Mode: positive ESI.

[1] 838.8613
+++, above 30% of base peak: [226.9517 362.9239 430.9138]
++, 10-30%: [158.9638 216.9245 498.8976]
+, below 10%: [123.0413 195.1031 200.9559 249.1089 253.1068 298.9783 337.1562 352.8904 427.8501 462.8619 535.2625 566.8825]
Reads as salt cluster ion (C12H8O20F6Na11+). Estimated probability 0.89. Retention time: 657 s.

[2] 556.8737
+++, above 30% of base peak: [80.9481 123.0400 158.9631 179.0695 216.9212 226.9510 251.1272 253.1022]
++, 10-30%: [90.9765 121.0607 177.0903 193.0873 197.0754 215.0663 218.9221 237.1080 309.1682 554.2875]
Likely inorganic or metal-containing ion. This scan alone may not settle the call. Estimated probability 0.78. Retention time: 650 s.

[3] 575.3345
+++, above 30% of base peak: [89.0591 [C4H9O2+] 133.0858 [C6H13O3+] 177.1112 [C8H17O4+] 572.3045]
++, 10-30%: [87.0448 [C4H7O2+] 101.0584 [C5H9O2+] 131.0674 175.0961 [C8H15O4+] 349.1868]
+, below 10%: [90.0607 102.0657 213.1210 221.1391 [C10H21O5+] 393.2033 [C18H34O7P+] 449.2378 493.2646 573.3087 573.8094]
Best ion formula, uncertain: C29H52O9P+. Estimated probability 0.53. Retention time: 240 s.

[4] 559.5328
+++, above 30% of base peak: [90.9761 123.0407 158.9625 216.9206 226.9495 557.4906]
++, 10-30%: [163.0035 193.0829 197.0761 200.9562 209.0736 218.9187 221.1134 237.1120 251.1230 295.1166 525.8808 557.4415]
Likely inorganic or metal-containing ion. This scan alone may not settle the call. Estimated probability 0.76. Retention time: 646 s.

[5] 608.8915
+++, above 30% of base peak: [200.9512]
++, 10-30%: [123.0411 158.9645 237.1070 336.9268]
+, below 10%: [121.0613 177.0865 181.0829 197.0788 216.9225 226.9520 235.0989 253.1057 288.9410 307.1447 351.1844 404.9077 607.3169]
Likely inorganic or metal-containing ion. This scan alone may not settle the call. Estimated probability 0.74. Retention time: 650 s.

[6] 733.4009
+++, above 30% of base peak: [300.1209 318.1330 465.1998 [C20H33O12+] 590.2815 591.2930]
++, 10-30%: [319.1349 443.2194 444.2208 466.2054]
+, below 10%: [301.1339 302.1353 320.1534 343.1675 [C24H23O2+] 344.1659 415.2250 425.2094 481.1924 [C20H33O13+] 592.3226]
Likely formula C36H60O15 ([M+H]+, ion C36H61O15+). This scan alone may not settle the call. Estimated probability 0.76. Retention time: 300 s.
Candidates for C36H60O15 [M+H]+, with the chance of each: CC(CCC(=O)O)C1CCC2C3C(O)CC4CC(OC5OC(CO)C(OC6OC(CO)C(O)C(O)C6O)C(O)C5O)CCC4(C)C3CC(O)C12C (in silico), p=0.12 | CC(CCC(=O)O)C1CCC2C3C(OC4OC(CO)C(O)C(O)C4O)CC4CC(O)CCC4(C)C3CC(OC3OC(CO)C(O)C(O)C3O)C12C, p=0.05 | CC(CCC(=O)O)C1CCC2C3C(O)CC4CC(OC5OC(CO)C(O)C(OC6OC(CO)C(O)C(O)C6O)C5O)CCC4(C)C3CC(O)C12C (in silico), p=0.04 | none of these, p=0.79

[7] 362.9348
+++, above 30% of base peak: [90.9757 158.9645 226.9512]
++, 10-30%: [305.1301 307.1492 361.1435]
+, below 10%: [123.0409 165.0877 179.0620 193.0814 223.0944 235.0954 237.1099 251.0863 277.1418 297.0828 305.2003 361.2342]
Likely inorganic or metal-containing ion. Estimated probability 0.80. Retention time: 647 s.

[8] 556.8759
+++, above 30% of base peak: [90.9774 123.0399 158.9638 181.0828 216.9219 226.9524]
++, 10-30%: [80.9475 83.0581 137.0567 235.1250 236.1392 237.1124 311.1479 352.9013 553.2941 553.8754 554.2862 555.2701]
Likely inorganic or metal-containing ion. Estimated probability 0.80. Retention time: 654 s.

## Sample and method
Sample origin: Homo sapiens
MS platform: maXis
Clinical group: Crohn's disease
Material: feces
Title: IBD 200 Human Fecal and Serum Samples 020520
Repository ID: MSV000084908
